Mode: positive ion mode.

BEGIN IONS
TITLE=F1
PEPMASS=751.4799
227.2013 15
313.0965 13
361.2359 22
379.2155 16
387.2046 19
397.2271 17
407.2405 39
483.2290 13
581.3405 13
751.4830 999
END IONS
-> Unknown. tR 24.3 min.

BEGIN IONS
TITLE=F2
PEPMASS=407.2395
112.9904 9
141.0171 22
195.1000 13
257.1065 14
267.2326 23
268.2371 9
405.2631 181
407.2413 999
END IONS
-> Composition C21H36NaO6+; not identified further. Another ion of the same compound would help confirm this. tR 24.4 min.

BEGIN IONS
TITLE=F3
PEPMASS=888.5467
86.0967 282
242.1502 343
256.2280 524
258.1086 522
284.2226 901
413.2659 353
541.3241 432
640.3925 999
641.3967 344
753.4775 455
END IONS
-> Low-mass fragments fit 86.0967 C5H12N+. tR 24.6 min.

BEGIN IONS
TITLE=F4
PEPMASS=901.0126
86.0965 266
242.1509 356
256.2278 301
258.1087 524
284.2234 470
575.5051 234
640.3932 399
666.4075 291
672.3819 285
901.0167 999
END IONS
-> Low-mass fragments fit 86.0965 C5H12N+. tR 24.6 min.

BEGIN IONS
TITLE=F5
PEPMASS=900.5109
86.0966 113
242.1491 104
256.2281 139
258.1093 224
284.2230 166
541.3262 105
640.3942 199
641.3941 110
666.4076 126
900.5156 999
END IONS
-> Low-mass fragments fit 86.0966 C5H12N+. tR 24.7 min.

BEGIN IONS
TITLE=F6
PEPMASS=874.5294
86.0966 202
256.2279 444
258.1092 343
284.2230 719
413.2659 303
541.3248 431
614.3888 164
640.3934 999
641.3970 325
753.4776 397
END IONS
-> Low-mass fragments fit 86.0966 C5H12N+. tR 24.7 min.

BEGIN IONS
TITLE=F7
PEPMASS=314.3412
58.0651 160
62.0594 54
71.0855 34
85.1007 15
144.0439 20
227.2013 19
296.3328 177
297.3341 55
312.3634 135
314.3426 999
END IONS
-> Ion C20H44NO+, likely [M+H]+ of C20H43NO; structure open. tR 24.8 min.
Assigned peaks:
- 58.0651 C3H8N+
- 62.0594 C2H8NO+
- 71.0855 C5H11+
- 85.1007 C6H13+
- 296.3328 C20H42N+ loss of H2O
- 314.3426 C20H44NO+ (precursor)

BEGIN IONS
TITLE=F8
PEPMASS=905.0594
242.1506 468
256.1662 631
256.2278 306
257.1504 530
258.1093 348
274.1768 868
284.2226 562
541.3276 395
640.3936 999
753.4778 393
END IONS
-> No annotation. tR 24.8 min.

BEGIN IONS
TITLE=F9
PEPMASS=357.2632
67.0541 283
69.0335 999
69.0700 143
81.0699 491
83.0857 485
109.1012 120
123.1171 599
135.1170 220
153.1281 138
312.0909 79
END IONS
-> Ion C20H37O5+, likely [M+H]+ of C20H36O5; structure open. tR 25.0 min.
Assigned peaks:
- 67.0541 C5H7+
- 69.0335 C4H5O+
- 69.0700 C5H9+
- 81.0699 C6H9+
- 83.0857 C6H11+
- 109.1012 C8H13+
- 123.1171 C9H15+
- 135.1170 C10H15+
- 153.1281 C10H17O+

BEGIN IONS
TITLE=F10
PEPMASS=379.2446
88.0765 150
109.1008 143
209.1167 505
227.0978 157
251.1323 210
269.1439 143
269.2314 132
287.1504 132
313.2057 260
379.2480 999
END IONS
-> Best ion formula, uncertain: C20H36NaO5+. Another ion of the same compound would help confirm this. tR 25.0 min.

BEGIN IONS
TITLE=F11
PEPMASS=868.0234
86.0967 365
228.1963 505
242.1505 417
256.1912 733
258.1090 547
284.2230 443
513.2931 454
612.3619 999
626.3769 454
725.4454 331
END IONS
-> Low-mass fragments fit 86.0967 C5H12N+. tR 25.0 min.

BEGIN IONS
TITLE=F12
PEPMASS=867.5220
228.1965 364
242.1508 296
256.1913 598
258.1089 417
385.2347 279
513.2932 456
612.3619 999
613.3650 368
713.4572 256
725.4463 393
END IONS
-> Unassigned. tR 25.1 min.

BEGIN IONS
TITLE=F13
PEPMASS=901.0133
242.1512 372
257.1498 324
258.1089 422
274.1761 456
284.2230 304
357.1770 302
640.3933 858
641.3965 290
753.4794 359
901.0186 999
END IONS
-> Unassigned. tR 25.1 min.

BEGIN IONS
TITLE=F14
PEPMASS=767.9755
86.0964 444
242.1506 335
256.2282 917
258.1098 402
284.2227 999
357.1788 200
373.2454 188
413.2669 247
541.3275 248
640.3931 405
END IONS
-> Low-mass fragments fit 86.0964 C5H12N+. tR 25.2 min.

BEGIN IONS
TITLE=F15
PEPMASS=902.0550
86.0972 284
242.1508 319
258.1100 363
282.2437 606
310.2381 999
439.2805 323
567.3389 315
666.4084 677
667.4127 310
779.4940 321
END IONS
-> Low-mass fragments fit 86.0972 C5H12N+. tR 25.2 min.

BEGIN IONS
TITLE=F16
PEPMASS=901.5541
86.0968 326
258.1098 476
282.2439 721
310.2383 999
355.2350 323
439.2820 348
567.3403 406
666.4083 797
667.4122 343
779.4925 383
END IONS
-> Low-mass fragments fit 86.0968 C5H12N+. tR 25.3 min.

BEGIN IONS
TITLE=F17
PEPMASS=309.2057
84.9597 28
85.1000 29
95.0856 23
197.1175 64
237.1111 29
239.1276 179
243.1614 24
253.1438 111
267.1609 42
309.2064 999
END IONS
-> Best ion formula, uncertain: C18H29O4+. tR 25.4 min.
Assigned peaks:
- 95.0856 C7H11+
- 197.1175 C11H17O3+
- 239.1276 C13H19O4+ loss of C5H10
- 253.1438 C14H21O4+ loss of C4H8
- 309.2064 C18H29O4+ (precursor)

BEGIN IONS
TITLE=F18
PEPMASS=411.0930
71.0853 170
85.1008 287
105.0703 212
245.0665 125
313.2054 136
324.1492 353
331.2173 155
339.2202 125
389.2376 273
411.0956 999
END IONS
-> Low-mass fragments fit 105.0703 C8H9+, 85.1008 C6H13+, 71.0853 C5H11+. tR 25.4 min.

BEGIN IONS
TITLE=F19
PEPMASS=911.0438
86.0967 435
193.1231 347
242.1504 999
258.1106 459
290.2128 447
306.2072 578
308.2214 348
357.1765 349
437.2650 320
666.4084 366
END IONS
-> Low-mass fragments fit 86.0967 C5H12N+. tR 25.4 min.

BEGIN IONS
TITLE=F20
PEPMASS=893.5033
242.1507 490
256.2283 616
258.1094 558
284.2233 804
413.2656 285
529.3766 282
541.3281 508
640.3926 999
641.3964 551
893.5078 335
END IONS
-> No confident match or formula. tR 25.5 min.

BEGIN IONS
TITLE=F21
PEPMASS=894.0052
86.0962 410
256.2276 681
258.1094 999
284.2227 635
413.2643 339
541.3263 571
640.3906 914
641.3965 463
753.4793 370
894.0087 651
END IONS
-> Low-mass fragments fit 86.0962 C5H12N+. tR 25.6 min.

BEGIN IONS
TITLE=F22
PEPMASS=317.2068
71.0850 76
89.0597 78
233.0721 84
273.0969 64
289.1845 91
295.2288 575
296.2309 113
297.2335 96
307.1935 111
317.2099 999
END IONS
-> Low-mass fragments fit 89.0597 C4H9O2+, 71.0850 C5H11+. tR 25.8 min.

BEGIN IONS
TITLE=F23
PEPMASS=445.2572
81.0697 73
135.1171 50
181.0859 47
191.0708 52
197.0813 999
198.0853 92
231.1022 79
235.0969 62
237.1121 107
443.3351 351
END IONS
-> Best ion formula, uncertain: C26H37O6+. tR 26.2 min.
Assigned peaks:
- 81.0697 C6H9+
- 135.1171 C10H15+
- 181.0859 C10H13O3+
- 191.0708 C11H11O3+
- 197.0813 C10H13O4+
- 231.1022 C14H15O3+
- 235.0969 C13H15O4+
- 237.1121 C13H17O4+

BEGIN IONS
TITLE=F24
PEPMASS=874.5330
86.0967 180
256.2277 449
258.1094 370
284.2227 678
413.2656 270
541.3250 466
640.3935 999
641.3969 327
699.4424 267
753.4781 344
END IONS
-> Low-mass fragments fit 86.0967 C5H12N+. tR 26.3 min.

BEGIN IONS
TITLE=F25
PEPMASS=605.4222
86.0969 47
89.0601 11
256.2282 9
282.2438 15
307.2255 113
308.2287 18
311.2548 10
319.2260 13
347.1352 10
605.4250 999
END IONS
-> Low-mass fragments fit 89.0601 C4H9O2+, 86.0969 C5H12N+. tR 26.4 min.

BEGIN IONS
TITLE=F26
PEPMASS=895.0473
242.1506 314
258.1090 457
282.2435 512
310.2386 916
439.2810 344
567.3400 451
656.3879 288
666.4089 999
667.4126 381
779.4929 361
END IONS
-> No annotation. tR 26.5 min.

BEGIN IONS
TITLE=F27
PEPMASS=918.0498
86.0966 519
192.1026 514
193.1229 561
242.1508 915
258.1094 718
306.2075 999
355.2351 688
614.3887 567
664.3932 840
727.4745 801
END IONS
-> Low-mass fragments fit 86.0966 C5H12N+. tR 27.1 min.

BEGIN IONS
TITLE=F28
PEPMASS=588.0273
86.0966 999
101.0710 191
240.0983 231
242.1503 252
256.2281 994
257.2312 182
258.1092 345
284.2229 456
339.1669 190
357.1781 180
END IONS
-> Low-mass fragments fit 101.0710 C4H9N2O+, 86.0966 C5H12N+. tR 27.8 min.

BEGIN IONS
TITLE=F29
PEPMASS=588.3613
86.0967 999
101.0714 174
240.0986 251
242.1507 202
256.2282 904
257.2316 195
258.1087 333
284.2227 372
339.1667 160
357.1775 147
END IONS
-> Low-mass fragments fit 101.0714 C4H9N2O+, 86.0967 C5H12N+. tR 27.8 min.

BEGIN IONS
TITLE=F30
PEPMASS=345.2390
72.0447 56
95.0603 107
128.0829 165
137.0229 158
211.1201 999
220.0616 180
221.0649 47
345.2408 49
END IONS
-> Low-mass fragments fit 95.0603 C5H7N2+, 72.0447 C3H6NO+. tR 28.1 min.

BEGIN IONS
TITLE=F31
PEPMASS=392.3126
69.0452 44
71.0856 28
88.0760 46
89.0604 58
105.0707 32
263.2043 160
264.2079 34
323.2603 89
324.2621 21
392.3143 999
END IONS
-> Composition C22H43NNaO3+; not identified further. Another ion of the same compound would help confirm this. tR 28.3 min.

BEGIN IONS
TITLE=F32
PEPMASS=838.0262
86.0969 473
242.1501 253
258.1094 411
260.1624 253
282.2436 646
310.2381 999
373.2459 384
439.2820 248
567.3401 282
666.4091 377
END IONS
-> Low-mass fragments fit 86.0969 C5H12N+. tR 28.3 min.

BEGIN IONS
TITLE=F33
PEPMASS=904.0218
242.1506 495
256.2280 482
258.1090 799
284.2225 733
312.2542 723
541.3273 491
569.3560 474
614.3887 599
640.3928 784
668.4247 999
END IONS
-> No confident match or formula. tR 28.3 min.

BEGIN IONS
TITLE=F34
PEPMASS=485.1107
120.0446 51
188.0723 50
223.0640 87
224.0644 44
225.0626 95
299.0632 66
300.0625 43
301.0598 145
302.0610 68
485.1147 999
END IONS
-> Unassigned. tR 28.4 min.

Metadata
Source: Pseudomonas putida
Instrument: maXis
Preparation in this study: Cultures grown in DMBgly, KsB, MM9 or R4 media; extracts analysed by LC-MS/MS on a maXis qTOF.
Strain: BW11M1
Medium: DMBgly
Project: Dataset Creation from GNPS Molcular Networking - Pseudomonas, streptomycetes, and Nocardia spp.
